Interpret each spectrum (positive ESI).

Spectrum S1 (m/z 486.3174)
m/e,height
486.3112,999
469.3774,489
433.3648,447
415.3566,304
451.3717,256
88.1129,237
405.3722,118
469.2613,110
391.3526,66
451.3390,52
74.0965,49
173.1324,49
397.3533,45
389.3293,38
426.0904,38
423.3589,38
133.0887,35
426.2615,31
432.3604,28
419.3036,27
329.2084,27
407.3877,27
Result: By mass alone: 173.1324 C13H17+, 88.1129 C5H14N+, 74.0965 C4H12N+. No formula scored well. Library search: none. It comes off at 60 s.

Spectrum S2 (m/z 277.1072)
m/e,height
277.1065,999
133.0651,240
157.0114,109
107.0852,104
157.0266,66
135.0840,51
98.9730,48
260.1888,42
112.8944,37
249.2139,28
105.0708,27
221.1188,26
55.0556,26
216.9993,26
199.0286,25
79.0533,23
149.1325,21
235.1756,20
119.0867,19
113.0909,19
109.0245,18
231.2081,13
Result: By mass alone: 107.0852 C8H11+, 105.0708 C8H9+. No formula scored well. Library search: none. It comes off at 43 s.

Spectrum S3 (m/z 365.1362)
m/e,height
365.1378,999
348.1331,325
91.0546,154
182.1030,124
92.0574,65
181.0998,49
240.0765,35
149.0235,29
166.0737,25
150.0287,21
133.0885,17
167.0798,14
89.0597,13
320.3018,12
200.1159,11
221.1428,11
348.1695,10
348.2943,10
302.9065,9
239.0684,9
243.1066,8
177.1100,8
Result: Tentatively Di(propylene glycol) dibenzoate, CC(COCC(C)OC(=O)c1ccccc1)OC(=O)c1ccccc1 (C20H22O5, [M+Na]+). Likely class: Benzene and substituted derivatives. Another ion of the same compound would help confirm this. Confidence 0.61. It comes off at 59 s.
Assigned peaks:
  m/z 91.0546 C7H7+
  m/z 149.0235 C8H5O3+
  m/z 348.1331 C20H21NaO4+•
  m/z 365.1378 C20H22NaO5+ (precursor)

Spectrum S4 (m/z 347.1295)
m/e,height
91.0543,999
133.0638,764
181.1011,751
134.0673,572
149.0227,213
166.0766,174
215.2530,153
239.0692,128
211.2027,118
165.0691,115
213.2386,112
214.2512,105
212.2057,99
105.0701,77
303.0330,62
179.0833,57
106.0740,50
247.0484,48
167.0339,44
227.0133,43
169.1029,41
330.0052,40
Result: C22H19O4+; most likely C22H18O4 as [M+H]+. No structure assigned. Confidence 0.81. It comes off at 53 s.
Assigned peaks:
  m/z 91.0543 C7H7+
  m/z 105.0701 C8H9+
  m/z 133.0638 C9H9O+
  m/z 149.0227 C8H5O3+
  m/z 165.0691 C13H9+
  m/z 166.0766 C13H10+•
  m/z 167.0339 C8H7O4+
  m/z 181.1011 C14H13+
  m/z 239.0692 C15H11O3+
Structure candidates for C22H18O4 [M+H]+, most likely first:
  Dibenzyl phthalate, O=C(OCc1ccccc1)c1ccccc1C(=O)OCc1ccccc1, p=15%
  dibenzyl benzene-1,4-dicarboxylate, O=C(OCc1ccccc1)c1ccc(C(=O)OCc2ccccc2)cc1, p=4%
  something else, p=81%

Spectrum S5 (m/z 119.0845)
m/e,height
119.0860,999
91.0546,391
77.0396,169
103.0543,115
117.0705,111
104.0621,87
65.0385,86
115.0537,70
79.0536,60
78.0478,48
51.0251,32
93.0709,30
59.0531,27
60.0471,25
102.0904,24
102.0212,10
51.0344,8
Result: By mass alone: 117.0705 C9H9+, 103.0543 C8H7+, 91.0546 C7H7+, 79.0536 C6H7+, 65.0385 C5H5+. Often a marker: 91.0546 (benzyl or tropylium); isomers are possible. No formula scored well. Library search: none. It comes off at 48 s.

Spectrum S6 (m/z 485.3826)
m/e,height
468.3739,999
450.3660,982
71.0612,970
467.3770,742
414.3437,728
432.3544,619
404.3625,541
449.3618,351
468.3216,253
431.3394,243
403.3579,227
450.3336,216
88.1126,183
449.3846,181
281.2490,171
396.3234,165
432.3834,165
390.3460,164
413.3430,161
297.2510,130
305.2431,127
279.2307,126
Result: By mass alone: 88.1126 C5H14N+, 71.0612 C3H7N2+. No formula scored well. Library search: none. It comes off at 49 s.

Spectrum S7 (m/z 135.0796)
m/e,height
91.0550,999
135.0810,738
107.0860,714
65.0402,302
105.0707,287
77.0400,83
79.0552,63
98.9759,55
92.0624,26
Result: By mass alone: 107.0860 C8H11+, 105.0707 C8H9+, 91.0550 C7H7+, 79.0552 C6H7+. Often a marker: 91.0550 (benzyl or tropylium); isomers are possible. No formula scored well. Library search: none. It comes off at 40 s.

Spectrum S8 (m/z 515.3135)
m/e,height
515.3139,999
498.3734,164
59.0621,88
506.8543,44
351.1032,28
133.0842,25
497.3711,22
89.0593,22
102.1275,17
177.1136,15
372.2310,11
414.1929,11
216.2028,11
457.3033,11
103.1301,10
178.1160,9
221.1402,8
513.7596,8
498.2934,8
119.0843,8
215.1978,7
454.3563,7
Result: By mass alone: 102.1275 C6H16N+, 89.0593 C4H9O2+. No formula scored well. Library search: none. It comes off at 57 s.

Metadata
Organism: Homo sapiens
Sample metadata: method: reversed-phase LC-MS QTOF positive mode; material: plasma; neuropathy: Neuropathy; clinical group: Diabetic
Study: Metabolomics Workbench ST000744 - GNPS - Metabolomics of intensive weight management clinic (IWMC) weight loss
